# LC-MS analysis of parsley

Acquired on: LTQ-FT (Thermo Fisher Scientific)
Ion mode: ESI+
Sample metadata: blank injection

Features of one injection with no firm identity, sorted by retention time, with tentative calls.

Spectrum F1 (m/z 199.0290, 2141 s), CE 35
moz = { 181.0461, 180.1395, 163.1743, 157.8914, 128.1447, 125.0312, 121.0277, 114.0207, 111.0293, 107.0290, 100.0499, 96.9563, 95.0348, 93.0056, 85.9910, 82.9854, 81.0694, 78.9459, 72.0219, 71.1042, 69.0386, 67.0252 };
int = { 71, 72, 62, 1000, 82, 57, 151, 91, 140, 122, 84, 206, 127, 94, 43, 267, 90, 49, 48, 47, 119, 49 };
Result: Small ions: 100.0499 C3H6N3O+, 95.0348 C3H3N4+.

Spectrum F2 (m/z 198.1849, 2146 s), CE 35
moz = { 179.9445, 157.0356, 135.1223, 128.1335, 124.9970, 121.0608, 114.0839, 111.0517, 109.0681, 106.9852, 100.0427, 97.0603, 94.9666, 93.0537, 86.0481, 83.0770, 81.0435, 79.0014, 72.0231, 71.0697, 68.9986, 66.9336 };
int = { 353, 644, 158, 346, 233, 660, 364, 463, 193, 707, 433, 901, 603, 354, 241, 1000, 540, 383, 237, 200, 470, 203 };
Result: Ion formula probably C12H24NO+. Much of the strong signal is not assigned to this ion. The spectrum may be mixed.

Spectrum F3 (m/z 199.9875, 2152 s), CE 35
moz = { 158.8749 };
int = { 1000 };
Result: Reads as inorganic or metal-containing ion. (p = 0.65)

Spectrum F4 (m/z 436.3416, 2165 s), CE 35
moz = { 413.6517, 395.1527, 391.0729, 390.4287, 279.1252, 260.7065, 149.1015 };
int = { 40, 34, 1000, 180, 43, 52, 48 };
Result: Ion formula probably C26H46NO4+. Much of the strong signal is not assigned to this ion.

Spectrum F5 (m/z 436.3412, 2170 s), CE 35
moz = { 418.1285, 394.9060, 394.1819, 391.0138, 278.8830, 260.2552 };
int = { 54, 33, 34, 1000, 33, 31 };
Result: Ion formula probably C26H46NO4+. Much of the strong signal is not assigned to this ion.

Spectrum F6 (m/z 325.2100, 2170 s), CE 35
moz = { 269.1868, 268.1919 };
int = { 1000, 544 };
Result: Ranked ion formulas (unconfirmed): C15H30N2NaO4+ 0.14.

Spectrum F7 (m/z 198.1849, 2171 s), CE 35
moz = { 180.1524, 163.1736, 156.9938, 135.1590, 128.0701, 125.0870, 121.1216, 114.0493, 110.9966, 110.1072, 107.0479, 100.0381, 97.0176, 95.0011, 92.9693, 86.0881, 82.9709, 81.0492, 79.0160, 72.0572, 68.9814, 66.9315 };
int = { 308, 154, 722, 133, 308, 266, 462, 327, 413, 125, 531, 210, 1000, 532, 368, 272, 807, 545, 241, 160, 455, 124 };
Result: Ion formula probably C12H24NO+. Much of the strong signal is not assigned to this ion.

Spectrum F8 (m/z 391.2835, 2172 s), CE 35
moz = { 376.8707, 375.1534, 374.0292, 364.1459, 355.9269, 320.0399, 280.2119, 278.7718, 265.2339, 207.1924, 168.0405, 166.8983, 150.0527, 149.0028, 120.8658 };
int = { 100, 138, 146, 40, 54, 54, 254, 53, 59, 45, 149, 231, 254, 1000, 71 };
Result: Ranked ion formulas (unconfirmed): C19H40ClN4O2+ 0.66. The first would be C19H39ClN4O2 as [M+H]+.
